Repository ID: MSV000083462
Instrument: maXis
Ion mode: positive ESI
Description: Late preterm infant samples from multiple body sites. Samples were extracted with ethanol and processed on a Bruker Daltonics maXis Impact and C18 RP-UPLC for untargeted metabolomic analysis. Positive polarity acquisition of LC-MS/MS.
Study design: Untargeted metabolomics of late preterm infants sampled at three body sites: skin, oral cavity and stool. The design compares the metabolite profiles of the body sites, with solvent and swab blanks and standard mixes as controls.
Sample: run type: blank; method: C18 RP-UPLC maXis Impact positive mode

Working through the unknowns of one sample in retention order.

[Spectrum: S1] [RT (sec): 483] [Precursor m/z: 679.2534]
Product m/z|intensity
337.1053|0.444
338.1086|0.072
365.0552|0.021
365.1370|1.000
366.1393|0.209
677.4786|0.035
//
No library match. Tentative formulas, best first: C40H39O10+ 0.12.

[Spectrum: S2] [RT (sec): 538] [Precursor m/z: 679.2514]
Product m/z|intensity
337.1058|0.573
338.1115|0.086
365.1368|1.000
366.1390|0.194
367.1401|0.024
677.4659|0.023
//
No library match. Tentative formulas, best first: C40H39O10+ 0.13.

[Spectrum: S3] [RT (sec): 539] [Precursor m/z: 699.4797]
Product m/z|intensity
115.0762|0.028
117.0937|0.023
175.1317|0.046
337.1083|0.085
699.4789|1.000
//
Ion formula probably C38H69NO8P+. The selected precursor is its M+1 isotope peak.
